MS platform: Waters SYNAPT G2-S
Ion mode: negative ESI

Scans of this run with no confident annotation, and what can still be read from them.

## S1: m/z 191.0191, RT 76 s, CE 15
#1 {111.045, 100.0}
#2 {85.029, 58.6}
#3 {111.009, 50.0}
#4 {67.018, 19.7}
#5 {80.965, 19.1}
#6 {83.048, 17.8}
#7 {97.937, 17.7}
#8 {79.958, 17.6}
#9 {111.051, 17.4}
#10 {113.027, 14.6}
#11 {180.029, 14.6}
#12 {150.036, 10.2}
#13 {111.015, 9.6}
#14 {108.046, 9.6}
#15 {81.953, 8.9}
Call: Likely formula C6H8O7 ([M-H]-, ion C6H7O7-). The spectrum may be mixed.

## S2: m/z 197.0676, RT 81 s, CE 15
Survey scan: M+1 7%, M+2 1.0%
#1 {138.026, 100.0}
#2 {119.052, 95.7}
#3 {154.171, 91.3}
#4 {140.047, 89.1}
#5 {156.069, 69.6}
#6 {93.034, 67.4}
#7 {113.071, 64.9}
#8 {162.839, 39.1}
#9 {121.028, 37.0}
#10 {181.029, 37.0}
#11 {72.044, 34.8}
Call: The ion is C7H9N4O3-. Possibly formed in the source. Much of the strong signal is not assigned to this ion.

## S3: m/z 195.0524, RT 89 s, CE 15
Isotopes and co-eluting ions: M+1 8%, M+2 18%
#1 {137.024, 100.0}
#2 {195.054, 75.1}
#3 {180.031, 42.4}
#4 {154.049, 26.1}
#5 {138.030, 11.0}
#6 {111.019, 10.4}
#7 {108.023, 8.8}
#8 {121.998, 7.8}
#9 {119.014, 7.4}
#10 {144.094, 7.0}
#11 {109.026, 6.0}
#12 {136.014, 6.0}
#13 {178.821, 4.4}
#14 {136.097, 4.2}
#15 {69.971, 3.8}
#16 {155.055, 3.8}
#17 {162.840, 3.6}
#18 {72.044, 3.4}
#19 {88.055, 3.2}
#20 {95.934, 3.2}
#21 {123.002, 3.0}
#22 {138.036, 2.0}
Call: Likely formula C7H8N4O3 ([M-H]-, ion C7H7N4O3-).

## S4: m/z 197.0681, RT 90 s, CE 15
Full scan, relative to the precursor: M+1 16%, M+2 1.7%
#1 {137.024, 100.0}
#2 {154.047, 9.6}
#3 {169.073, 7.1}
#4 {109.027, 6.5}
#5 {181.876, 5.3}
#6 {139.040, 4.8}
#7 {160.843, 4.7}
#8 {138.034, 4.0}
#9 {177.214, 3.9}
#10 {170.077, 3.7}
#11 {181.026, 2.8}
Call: Best ion formula, uncertain: C7H9N4O3-. A better scan would help confirm this.

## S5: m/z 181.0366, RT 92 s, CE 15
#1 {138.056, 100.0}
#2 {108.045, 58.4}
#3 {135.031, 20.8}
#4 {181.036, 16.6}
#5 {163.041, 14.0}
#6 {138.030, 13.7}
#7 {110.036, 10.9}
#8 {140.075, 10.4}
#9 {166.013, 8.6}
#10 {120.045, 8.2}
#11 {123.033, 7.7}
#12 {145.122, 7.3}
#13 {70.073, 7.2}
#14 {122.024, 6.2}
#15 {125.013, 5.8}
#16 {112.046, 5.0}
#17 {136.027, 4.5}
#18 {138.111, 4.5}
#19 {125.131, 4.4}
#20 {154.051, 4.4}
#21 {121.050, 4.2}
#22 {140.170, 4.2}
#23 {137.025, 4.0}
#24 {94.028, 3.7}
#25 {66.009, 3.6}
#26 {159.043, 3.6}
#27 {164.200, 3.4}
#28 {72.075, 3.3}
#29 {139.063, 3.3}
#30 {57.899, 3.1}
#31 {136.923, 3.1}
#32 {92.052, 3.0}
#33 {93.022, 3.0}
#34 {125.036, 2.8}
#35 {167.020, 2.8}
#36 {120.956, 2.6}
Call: The ion is C6H5N4O3-. Much of the strong signal is not assigned to this ion.

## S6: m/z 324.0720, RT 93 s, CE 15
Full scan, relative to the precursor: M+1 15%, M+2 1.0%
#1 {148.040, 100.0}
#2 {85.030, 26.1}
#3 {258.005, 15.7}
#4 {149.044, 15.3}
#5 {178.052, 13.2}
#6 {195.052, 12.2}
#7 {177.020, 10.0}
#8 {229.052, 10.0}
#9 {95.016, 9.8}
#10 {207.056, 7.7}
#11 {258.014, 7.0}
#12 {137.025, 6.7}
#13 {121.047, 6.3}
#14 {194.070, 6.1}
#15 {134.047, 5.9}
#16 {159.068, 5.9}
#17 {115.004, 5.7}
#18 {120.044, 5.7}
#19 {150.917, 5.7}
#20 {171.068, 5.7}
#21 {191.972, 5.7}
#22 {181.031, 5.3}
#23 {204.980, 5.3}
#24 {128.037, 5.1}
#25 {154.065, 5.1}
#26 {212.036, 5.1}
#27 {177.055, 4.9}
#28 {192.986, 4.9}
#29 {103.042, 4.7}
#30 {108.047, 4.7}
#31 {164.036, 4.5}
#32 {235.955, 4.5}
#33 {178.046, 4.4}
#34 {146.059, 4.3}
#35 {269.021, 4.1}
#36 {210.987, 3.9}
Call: Best ion formula, uncertain: C14H14NO8-.
Peak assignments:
- 85.030 C4H5O2-
- 108.047 C6H6NO-
- 115.004 C4H3O4-
- 120.044 C7H6NO-
- 134.047 C4H8NO4- (C10H6O4 lost)
- 137.025 C7H5O3- (C7H9NO5 lost)
- 148.040 C8H6NO2- (C6H8O6 lost)
- 154.065 C11H8N- (C3H6O8 lost)
- 164.036 C8H6NO3- (C6H8O5 lost)
- 177.020 C9H5O4- (C5H9NO4 lost)
- 177.055 C10H9O3- (C4H5NO5 lost)
- 178.052 C9H8NO3- (C5H6O5 lost)
- 229.052 C13H9O4- (CH5NO4 lost)

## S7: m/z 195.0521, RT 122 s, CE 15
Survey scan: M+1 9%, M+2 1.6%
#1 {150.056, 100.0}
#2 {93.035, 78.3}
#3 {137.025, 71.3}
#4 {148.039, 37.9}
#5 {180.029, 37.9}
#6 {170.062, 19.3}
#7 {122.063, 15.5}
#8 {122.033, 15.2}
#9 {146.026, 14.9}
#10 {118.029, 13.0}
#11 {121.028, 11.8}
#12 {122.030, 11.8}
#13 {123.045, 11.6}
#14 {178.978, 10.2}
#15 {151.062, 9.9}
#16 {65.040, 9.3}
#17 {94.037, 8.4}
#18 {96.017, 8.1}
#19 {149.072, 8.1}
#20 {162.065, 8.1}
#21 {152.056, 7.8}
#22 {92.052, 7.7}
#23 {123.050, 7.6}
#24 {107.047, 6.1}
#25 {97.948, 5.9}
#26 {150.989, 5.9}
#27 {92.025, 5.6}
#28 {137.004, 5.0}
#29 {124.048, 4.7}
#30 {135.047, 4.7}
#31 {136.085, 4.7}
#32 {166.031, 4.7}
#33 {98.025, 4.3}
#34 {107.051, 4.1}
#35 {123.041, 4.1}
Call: Likely formula C7H8N4O3 ([M-H]-, ion C7H7N4O3-).

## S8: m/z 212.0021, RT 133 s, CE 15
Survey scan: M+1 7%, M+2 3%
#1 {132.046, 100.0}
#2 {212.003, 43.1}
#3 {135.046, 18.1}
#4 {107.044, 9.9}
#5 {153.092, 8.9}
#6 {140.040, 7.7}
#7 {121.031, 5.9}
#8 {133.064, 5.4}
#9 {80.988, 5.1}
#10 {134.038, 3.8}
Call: Likely formula C8H7NO4S ([M-H]-, ion C8H6NO4S-).
Possible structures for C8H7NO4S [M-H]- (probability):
- Indoxyl sulfate, O=S(=O)(O)Oc1c[nH]c2ccccc12 (0.34)
- not listed (0.66)
Peak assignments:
- 132.046 C8H6NO- (SO3 lost)
- 212.003 C8H6NO4S- precursor

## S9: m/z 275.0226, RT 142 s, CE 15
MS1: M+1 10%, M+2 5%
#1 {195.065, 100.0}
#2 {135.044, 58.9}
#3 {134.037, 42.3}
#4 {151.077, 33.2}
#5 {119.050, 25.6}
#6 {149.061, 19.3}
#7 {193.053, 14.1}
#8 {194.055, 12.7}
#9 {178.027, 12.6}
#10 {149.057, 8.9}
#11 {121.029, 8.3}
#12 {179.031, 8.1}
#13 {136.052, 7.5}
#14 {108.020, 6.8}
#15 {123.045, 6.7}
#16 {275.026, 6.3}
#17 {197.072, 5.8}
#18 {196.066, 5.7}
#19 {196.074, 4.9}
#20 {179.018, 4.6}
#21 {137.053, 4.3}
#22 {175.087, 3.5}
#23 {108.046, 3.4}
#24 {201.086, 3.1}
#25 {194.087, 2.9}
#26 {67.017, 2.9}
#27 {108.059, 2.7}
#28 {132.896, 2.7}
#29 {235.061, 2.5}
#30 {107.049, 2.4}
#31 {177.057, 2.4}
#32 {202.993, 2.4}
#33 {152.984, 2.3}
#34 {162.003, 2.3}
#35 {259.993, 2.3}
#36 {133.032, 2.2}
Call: [M-H]- of C10H12O7S; a weak lead is Dihydro-ferulic acid sulfate, COc1cc(CCC(=O)O)ccc1OS(=O)(=O)O or something close to it. Likely class: Phenylpropanoic acids.
Possible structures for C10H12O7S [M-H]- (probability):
- Dihydro-ferulic acid sulfate, COc1cc(CCC(=O)O)ccc1OS(=O)(=O)O (0.23)
- COc1ccc(CCC(=O)O)cc1OS(=O)(=O)O (0.09)
- not listed (0.68)
Peak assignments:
- 119.050 C8H7O- (C2H4O6S lost)
- 121.029 C7H5O2- (C3H6O5S lost)
- 123.045 C7H7O2- (C3H4O5S lost)
- 135.044 C8H7O2- (C2H4O5S lost)
- 149.061 C9H9O2- (CH2O5S lost)
- 151.077 C9H11O2- (CO5S lost)
- 195.065 C10H11O4- (SO3 lost)

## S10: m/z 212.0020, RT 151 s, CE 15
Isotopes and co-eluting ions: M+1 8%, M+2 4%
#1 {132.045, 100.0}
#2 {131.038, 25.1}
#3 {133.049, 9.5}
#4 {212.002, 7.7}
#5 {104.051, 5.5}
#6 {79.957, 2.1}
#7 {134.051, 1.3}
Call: Tentatively Indoxyl sulfate, O=S(=O)(O)Oc1c[nH]c2ccccc12 (C8H7NO4S, [M-H]-).
Possible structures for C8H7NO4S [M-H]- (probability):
- Indoxyl sulfate, O=S(=O)(O)Oc1c[nH]c2ccccc12 (0.56)
- not listed (0.44)
Peak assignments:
- 104.051 C7H6N- (CO4S lost)
- 132.045 C8H6NO- (SO3 lost)
- 212.002 C8H6NO4S- precursor

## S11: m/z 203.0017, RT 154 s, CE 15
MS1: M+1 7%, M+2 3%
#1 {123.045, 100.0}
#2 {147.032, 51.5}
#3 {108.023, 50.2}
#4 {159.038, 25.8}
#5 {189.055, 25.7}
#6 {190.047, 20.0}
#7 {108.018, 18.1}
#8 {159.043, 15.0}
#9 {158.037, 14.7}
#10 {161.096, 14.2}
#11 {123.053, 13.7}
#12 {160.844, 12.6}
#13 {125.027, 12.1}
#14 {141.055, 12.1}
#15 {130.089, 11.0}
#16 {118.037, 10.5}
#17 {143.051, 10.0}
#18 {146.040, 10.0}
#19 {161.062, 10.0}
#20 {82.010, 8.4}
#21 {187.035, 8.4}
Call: Best ion formula, uncertain: C7H7O5S-. Much of the strong signal is not assigned to this ion.

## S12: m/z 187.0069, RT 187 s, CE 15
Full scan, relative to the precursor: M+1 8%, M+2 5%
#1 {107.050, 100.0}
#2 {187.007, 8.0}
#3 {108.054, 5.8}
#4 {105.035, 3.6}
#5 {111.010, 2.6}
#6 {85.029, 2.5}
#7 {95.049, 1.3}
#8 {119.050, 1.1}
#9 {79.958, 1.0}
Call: Likely p-Cresol sulfate, Cc1ccc(OS(=O)(=O)O)cc1 (C7H8O4S, [M-H]-). Likely class: Organic sulfuric acids and derivatives.
Possible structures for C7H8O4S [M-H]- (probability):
- p-Cresol sulfate, Cc1ccc(OS(=O)(=O)O)cc1 (0.84)
- not listed (0.16)
Peak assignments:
- 107.050 C7H7O- (SO3 lost)
- 187.007 C7H7O4S- precursor

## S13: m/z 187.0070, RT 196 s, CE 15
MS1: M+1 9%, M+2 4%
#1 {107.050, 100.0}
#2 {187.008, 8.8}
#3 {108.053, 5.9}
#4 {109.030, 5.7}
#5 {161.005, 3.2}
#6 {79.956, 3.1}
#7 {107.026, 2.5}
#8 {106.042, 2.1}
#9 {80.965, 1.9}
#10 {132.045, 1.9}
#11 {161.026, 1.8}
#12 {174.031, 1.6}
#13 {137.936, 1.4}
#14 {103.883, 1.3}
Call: Likely p-Cresol sulfate, Cc1ccc(OS(=O)(=O)O)cc1 (C7H8O4S, [M-H]-). Likely class: Organic sulfuric acids and derivatives.
Possible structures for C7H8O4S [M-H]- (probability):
- p-Cresol sulfate, Cc1ccc(OS(=O)(=O)O)cc1 (0.83)
- not listed (0.17)
Peak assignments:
- 107.050 C7H7O- (SO3 lost)
- 109.030 C6H5O2- (CH2O2S lost)
- 187.008 C7H7O4S- precursor

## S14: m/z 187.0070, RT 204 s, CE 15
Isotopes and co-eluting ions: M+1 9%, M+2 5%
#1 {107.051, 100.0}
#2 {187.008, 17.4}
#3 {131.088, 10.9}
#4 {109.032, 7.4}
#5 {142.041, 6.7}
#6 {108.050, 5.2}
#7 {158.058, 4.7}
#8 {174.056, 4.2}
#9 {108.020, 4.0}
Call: Tentatively p-Cresol sulfate, Cc1ccc(OS(=O)(=O)O)cc1 (C7H8O4S, [M-H]-). A better scan would help confirm this.
Possible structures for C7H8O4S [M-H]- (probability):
- p-Cresol sulfate, Cc1ccc(OS(=O)(=O)O)cc1 (0.53)
- o-cresol sulfate, Cc1ccccc1OS(=O)(=O)O (0.06)
- (3-methylphenyl) hydrogen sulfate, Cc1cccc(OS(=O)(=O)O)c1 (0.03)
- not listed (0.38)
Peak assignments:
- 107.051 C7H7O- (SO3 lost)
- 187.008 C7H7O4S- precursor

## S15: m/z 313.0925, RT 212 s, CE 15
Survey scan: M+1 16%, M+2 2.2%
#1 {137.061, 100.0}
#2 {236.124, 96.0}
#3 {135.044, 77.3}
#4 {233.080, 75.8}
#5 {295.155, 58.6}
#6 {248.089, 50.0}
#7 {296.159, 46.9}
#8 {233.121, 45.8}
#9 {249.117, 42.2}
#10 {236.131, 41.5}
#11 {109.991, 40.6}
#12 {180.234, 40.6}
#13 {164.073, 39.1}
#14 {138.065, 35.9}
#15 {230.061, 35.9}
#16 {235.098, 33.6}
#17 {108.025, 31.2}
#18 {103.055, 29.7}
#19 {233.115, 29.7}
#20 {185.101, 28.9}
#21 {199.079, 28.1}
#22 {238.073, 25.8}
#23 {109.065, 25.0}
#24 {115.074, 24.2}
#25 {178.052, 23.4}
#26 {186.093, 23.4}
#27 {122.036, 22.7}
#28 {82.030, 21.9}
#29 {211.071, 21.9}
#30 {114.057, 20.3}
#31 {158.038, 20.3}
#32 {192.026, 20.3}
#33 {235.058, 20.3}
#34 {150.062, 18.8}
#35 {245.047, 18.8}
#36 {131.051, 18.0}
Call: Best ion formula, uncertain: C14H17O8-. Much of the strong signal is not assigned to this ion.

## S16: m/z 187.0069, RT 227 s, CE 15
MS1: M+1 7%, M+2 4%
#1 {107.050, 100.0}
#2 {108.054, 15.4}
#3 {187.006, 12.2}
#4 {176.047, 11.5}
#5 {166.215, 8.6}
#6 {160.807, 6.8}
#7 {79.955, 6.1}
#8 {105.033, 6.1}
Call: Likely p-Cresol sulfate, Cc1ccc(OS(=O)(=O)O)cc1 (C7H8O4S, [M-H]-). Likely class: Organic sulfuric acids and derivatives. A better scan would help confirm this.
Possible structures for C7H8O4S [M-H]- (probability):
- p-Cresol sulfate, Cc1ccc(OS(=O)(=O)O)cc1 (0.78)
- not listed (0.22)
Peak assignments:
- 107.050 C7H7O- (SO3 lost)
- 187.006 C7H7O4S- precursor
